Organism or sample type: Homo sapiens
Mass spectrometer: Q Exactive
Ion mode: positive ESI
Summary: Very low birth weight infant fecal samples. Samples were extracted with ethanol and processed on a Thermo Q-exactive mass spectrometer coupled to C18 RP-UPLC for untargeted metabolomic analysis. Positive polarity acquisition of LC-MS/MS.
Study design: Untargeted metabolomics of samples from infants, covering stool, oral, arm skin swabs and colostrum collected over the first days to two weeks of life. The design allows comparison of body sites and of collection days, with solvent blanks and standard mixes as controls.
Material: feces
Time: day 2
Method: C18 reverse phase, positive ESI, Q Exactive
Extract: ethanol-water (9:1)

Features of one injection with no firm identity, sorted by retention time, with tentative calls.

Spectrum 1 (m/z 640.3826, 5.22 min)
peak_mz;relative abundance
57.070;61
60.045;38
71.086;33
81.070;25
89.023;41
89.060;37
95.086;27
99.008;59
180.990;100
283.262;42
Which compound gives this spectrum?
Candidate ion formulas, none certain: C30H59NO11P+ (score 0.10, explains 97%). Small ions: 99.008 C4H3O3+, 95.086 C7H11+, 89.060 C4H9O2+, 89.023 C3H5O3+, 81.070 C6H9+, 71.086 C5H11+, 60.045 C2H6NO+, 57.070 C4H9+.

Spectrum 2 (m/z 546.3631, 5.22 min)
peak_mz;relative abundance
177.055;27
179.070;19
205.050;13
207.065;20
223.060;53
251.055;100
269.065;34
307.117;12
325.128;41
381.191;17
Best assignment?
Ion C28H52NO9+, likely [M+NH4]+ of C28H48O9; structure open. (p = 0.88).
Assigned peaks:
- m/z 177.055 C10H9O3+
- m/z 179.070 C10H11O3+
- m/z 205.050 C11H9O4+
- m/z 207.065 C11H11O4+
- m/z 223.060 C11H11O5+
- m/z 251.055 C12H11O6+
- m/z 269.065 C12H13O7+

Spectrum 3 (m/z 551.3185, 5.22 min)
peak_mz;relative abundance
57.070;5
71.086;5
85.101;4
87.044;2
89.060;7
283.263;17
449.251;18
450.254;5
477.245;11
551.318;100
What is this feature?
Ion C28H48NaO9+, likely [M+Na]+ of C28H48O9; structure open. (p = 0.73).
Assigned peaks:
- m/z 57.070 C4H9+
- m/z 71.086 C5H11+
- m/z 85.101 C6H13+
- m/z 87.044 C4H7O2+
- m/z 89.060 C4H9O2+
- m/z 283.263 C18H35O2+
- m/z 477.245 C24H38NaO8+ (C4H10O lost)
- m/z 551.318 precursor

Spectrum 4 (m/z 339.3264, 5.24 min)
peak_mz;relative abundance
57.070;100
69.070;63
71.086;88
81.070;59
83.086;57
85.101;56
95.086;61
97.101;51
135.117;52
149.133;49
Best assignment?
[M+H-H2O]+ of C22H44O3; a weak lead is 8-hydroxydocosanoic acid, CCCCCCCCCCCCCCC(O)CCCCCCC(=O)O or something close to it. Likely class: Fatty Acyls. (p = 0.51).
Assigned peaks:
- m/z 57.070 C4H9+
- m/z 69.070 C5H9+
- m/z 71.086 C5H11+
- m/z 81.070 C6H9+
- m/z 83.086 C6H11+
- m/z 85.101 C6H13+
- m/z 95.086 C7H11+
- m/z 97.101 C7H13+
- m/z 135.117 C10H15+
- m/z 149.133 C11H17+

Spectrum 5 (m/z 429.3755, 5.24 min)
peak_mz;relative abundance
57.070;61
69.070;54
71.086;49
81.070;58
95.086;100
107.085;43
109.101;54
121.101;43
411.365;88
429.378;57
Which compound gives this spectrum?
Candidate ion formulas, none certain: C26H53O2S+ (score 0.11, explains 95%). Mass differences fit H2O to 411.365. Small ions: 121.101 C9H13+, 109.101 C8H13+, 107.085 C8H11+, 95.086 C7H11+, 81.070 C6H9+, 71.086 C5H11+, 69.070 C5H9+, 57.070 C4H9+.

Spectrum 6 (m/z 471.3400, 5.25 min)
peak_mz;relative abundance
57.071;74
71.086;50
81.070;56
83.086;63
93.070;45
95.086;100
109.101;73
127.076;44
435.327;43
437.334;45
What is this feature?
Small ions: 109.101 C8H13+, 95.086 C7H11+, 93.070 C7H9+, 83.086 C6H11+, 81.070 C6H9+, 71.086 C5H11+, 57.071 C4H9+.

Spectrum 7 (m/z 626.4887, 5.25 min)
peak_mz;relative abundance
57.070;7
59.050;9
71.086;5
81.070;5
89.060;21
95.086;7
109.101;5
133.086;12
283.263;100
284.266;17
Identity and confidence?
Likely CCCCCCCCCCCCCCCC(=O)OCCOCCOCCOCCOCCOCCOCCOCCO or a close isomer (C32H64O10, [M+NH4]+). Likely class: Fatty Acyls. (p = 0.74).
Ranked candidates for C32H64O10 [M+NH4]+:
- CCCCCCCCCCCCCCCC(=O)OCCOCCOCCOCCOCCOCCOCCOCCO, p=0.74
- something else, p=0.26
Assigned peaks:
- m/z 57.070 C4H9+
- m/z 59.050 C3H7O+
- m/z 71.086 C5H11+
- m/z 81.070 C6H9+
- m/z 89.060 C4H9O2+
- m/z 95.086 C7H11+
- m/z 109.101 C8H13+
- m/z 133.086 C6H13O3+
- m/z 283.263 C18H35O2+

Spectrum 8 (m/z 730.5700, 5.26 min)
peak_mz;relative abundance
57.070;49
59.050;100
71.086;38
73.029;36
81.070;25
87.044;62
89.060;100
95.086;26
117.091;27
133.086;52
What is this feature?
Ion C37H80NO12+, likely [M+NH4]+ of C37H76O12; structure open. Likely class: Organooxygen compounds. (p = 0.88).
Ranked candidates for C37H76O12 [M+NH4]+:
- CCCCCCCCCCCCCCCOCCOCCOCCOCCOCCOCCOCCOCCOCCOCCOCCO, p=0.30
- something else, p=0.70
Assigned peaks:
- m/z 57.070 C4H9+
- m/z 59.050 C3H7O+
- m/z 71.086 C5H11+
- m/z 73.029 C3H5O2+
- m/z 81.070 C6H9+
- m/z 87.044 C4H7O2+
- m/z 89.060 C4H9O2+
- m/z 95.086 C7H11+
- m/z 117.091 C6H13O2+
- m/z 133.086 C6H13O3+

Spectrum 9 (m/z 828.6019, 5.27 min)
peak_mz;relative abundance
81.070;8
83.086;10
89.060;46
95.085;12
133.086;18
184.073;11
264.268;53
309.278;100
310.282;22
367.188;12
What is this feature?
Best ion formula, uncertain: C42H86NO14+. (p = 0.81).
Assigned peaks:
- m/z 81.070 C6H9+
- m/z 83.086 C6H11+
- m/z 89.060 C4H9O2+
- m/z 95.085 C7H11+
- m/z 133.086 C6H13O3+
- m/z 184.073 C9H12O4+•
- m/z 264.268 C18H34N+
- m/z 309.278 C20H37O2+
- m/z 367.188 C23H27O4+

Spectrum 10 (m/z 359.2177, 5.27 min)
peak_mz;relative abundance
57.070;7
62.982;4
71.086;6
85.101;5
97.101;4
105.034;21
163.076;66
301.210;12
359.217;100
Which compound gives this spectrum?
Best ion formula, uncertain: C17H31N2O6+. Another ion of the same compound would help confirm this. (p = 0.64).
Assigned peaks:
- m/z 57.070 C4H9+
- m/z 71.086 C5H11+
- m/z 85.101 C6H13+
- m/z 97.101 C7H13+
- m/z 105.034 C7H5O+
- m/z 163.076 C10H11O2+
- m/z 301.210 C15H29N2O4+ (C2H2O2 lost)
- m/z 359.217 precursor

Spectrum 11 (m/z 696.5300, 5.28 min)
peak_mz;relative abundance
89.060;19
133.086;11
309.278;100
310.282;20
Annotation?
[M+NH4]+ of C36H70O11; a weak lead is CCCCCCCCC=CCCCCCCCC(=O)OCCOCCOCCOCCOCCOCCOCCOCCOCCO or something close to it. (p = 0.65).
Ranked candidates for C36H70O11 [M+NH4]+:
- CCCCCCCCC=CCCCCCCCC(=O)OCCOCCOCCOCCOCCOCCOCCOCCOCCO, p=0.65
- something else, p=0.35
Assigned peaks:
- m/z 89.060 C4H9O2+
- m/z 133.086 C6H13O3+
- m/z 309.278 C20H37O2+

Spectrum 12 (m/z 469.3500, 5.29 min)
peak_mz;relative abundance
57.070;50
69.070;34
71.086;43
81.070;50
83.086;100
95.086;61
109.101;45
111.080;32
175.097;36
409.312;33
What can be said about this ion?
Best ion formula, uncertain: C27H49O6+. This scan alone may not settle the call. (p = 0.81).
Assigned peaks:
- m/z 57.070 C4H9+
- m/z 69.070 C5H9+
- m/z 71.086 C5H11+
- m/z 81.070 C6H9+
- m/z 83.086 C6H11+
- m/z 95.086 C7H11+
- m/z 109.101 C8H13+
- m/z 111.080 C7H11O+
- m/z 175.097 C8H15O4+

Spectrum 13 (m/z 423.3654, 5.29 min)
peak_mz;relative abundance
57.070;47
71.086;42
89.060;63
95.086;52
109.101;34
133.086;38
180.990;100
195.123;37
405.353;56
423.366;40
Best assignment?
Small ions: 109.101 C8H13+, 95.086 C7H11+, 89.060 C4H9O2+, 71.086 C5H11+, 57.070 C4H9+.

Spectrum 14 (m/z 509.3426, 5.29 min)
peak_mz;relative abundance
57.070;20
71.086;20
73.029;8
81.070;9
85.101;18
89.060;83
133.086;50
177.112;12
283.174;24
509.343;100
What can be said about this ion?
Best ion formula, uncertain: C27H50NaO7+.
Assigned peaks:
- m/z 57.070 C4H9+
- m/z 71.086 C5H11+
- m/z 73.029 C3H5O2+
- m/z 81.070 C6H9+
- m/z 85.101 C6H13+
- m/z 283.174 C12H27O7+
- m/z 509.343 precursor

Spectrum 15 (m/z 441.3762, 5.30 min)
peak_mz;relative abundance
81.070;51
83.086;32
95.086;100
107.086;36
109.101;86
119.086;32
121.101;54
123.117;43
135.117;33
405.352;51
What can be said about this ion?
Candidate ion formulas, none certain: C27H53O2S+ (score 0.11, explains 94%). Small ions: 135.117 C10H15+, 123.117 C9H15+, 121.101 C9H13+, 119.086 C9H11+, 109.101 C8H13+, 107.086 C8H11+, 95.086 C7H11+, 83.086 C6H11+, 81.070 C6H9+.

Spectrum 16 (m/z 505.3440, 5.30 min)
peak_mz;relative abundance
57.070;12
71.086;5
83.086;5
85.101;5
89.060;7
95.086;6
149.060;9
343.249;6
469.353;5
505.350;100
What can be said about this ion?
Small ions: 95.086 C7H11+, 89.060 C4H9O2+, 85.101 C6H13+, 83.086 C6H11+, 71.086 C5H11+, 57.070 C4H9+.

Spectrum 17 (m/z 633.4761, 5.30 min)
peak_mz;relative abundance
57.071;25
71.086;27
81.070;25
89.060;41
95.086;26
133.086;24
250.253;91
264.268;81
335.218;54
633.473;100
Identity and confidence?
Small ions: 95.086 C7H11+, 89.060 C4H9O2+, 81.070 C6H9+, 71.086 C5H11+, 57.071 C4H9+.

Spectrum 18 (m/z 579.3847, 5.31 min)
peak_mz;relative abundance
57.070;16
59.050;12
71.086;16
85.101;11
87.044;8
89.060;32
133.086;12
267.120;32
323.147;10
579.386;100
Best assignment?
Ion C31H56NaO8+, likely [M+Na]+ of C31H56O8; structure open. (p = 0.79).
Assigned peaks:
- m/z 57.070 C4H9+
- m/z 59.050 C3H7O+
- m/z 71.086 C5H11+
- m/z 85.101 C6H13+
- m/z 87.044 C4H7O2+
- m/z 267.120 C12H20NaO5+
- m/z 323.147 C15H24NaO6+
- m/z 579.386 precursor

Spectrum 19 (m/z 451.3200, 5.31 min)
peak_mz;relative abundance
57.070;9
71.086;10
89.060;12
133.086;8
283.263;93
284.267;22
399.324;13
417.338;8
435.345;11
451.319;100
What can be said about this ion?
Candidate ion formulas, none certain: C30H43O3+ (score 0.85, explains 79%). Under C30H43O3+: main product ions: 283.263 C18H35O2+, 71.086 C5H11+, 57.070 C4H9+.

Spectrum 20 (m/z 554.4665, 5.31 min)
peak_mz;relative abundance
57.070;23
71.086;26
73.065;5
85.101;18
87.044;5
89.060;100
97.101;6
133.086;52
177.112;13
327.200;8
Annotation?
[M+NH4]+ of C29H60O8; a weak lead is CCCCCCCCCCCCCCCOCCOCCOCCOCCOCCOCCOCCO or something close to it. Likely class: Organooxygen compounds. (p = 0.65).
Ranked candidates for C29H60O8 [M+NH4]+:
- CCCCCCCCCCCCCCCOCCOCCOCCOCCOCCOCCOCCO, p=0.65
- something else, p=0.35
Assigned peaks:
- m/z 57.070 C4H9+
- m/z 71.086 C5H11+
- m/z 73.065 C4H9O+
- m/z 85.101 C6H13+
- m/z 87.044 C4H7O2+
- m/z 97.101 C7H13+
- m/z 327.200 C14H31O8+

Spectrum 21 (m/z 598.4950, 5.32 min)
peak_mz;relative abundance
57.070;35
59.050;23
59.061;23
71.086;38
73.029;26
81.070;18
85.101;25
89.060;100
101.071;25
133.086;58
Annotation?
Small ions: 101.071 C4H9N2O+, 89.060 C4H9O2+, 85.101 C6H13+, 81.070 C6H9+, 73.029 C3H5O2+, 71.086 C5H11+, 59.061 C2H7N2+, 59.050 C3H7O+, 57.070 C4H9+.

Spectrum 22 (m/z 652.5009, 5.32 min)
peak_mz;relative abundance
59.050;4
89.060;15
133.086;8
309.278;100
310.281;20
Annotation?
[M+NH4]+ of C34H66O10; a weak lead is CCCCCCCCC=CCCCCCCCC(=O)OCCOCCOCCOCCOCCOCCOCCOCCO or something close to it. Likely class: Fatty Acyls. (p = 0.59).
Ranked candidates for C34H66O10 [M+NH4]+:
- CCCCCCCCC=CCCCCCCCC(=O)OCCOCCOCCOCCOCCOCCOCCOCCO, p=0.59
- something else, p=0.41
Assigned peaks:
- m/z 59.050 C3H7O+
- m/z 309.278 C20H37O2+

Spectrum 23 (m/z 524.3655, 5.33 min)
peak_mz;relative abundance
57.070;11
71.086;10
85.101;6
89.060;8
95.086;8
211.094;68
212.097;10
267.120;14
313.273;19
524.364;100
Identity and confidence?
Best ion formula, uncertain: C28H52NaO7+.

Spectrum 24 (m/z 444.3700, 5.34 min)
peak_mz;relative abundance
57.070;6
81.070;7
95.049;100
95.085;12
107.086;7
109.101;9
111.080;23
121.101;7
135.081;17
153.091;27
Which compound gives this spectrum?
Best ion formula, uncertain: C25H50NO5+. (p = 0.69).
Assigned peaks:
- m/z 57.070 C4H9+
- m/z 81.070 C6H9+
- m/z 95.049 C6H7O+
- m/z 95.085 C7H11+
- m/z 107.086 C8H11+
- m/z 109.101 C8H13+
- m/z 111.080 C7H11O+
- m/z 121.101 C9H13+
- m/z 135.081 C9H11O+
- m/z 153.091 C9H13O2+

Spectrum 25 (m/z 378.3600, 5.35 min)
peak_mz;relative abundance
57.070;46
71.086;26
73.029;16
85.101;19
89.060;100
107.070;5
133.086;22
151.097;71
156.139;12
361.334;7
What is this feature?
[M+NH4]+ of C21H44O4; a weak lead is 2-[2-(2-pentadecoxyethoxy)ethoxy]ethanol, CCCCCCCCCCCCCCCOCCOCCOCCO or something close to it. (p = 0.70).
Ranked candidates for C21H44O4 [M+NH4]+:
- 2-[2-(2-pentadecoxyethoxy)ethoxy]ethanol, CCCCCCCCCCCCCCCOCCOCCOCCO, p=0.70
- something else, p=0.30
Assigned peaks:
- m/z 57.070 C4H9+
- m/z 71.086 C5H11+
- m/z 73.029 C3H5O2+
- m/z 85.101 C6H13+
- m/z 107.070 C4H11O3+
- m/z 151.097 C6H15O4+
- m/z 156.139 C9H18NO+

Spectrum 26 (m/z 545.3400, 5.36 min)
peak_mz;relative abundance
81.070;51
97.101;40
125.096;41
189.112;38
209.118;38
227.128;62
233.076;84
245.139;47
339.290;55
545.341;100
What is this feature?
Small ions: 97.101 C7H13+, 81.070 C6H9+.

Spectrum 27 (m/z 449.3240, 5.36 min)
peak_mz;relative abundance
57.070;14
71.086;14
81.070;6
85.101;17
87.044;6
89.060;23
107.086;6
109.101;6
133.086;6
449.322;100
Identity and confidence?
Best ion formula, uncertain: C25H46NaO5+.
Assigned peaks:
- m/z 57.070 C4H9+
- m/z 71.086 C5H11+
- m/z 81.070 C6H9+
- m/z 85.101 C6H13+
- m/z 87.044 C4H7O2+
- m/z 107.086 C8H11+
- m/z 109.101 C8H13+
- m/z 449.322 precursor

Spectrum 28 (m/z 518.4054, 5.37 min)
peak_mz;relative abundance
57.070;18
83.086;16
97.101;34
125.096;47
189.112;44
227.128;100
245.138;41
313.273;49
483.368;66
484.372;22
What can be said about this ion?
Best ion formula, uncertain: C28H56NO7+.
Assigned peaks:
- m/z 57.070 C4H9+
- m/z 83.086 C6H11+
- m/z 97.101 C7H13+
- m/z 125.096 C8H13O+
- m/z 189.112 C9H17O4+
- m/z 227.128 C12H19O4+
- m/z 245.138 C12H21O5+
- m/z 313.273 C19H37O3+
- m/z 483.368 C28H51O6+ (H2O + NH3 lost)

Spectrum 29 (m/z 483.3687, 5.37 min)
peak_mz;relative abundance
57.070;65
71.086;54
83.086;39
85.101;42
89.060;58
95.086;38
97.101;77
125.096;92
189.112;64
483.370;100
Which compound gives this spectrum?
Best ion formula, uncertain: C28H51O6+. May be an in-source fragment. (p = 0.88).
Assigned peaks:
- m/z 57.070 C4H9+
- m/z 71.086 C5H11+
- m/z 83.086 C6H11+
- m/z 85.101 C6H13+
- m/z 95.086 C7H11+
- m/z 97.101 C7H13+
- m/z 125.096 C8H13O+
- m/z 189.112 C9H17O4+
- m/z 483.370 precursor

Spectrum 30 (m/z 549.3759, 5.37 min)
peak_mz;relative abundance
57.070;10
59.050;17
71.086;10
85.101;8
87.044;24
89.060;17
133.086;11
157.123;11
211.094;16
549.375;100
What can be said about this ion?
Best ion formula, uncertain: C30H54NaO7+.
Assigned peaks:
- m/z 57.070 C4H9+
- m/z 59.050 C3H7O+
- m/z 71.086 C5H11+
- m/z 85.101 C6H13+
- m/z 87.044 C4H7O2+
- m/z 157.123 C9H17O2+
- m/z 211.094 C9H16NaO4+
- m/z 549.375 precursor
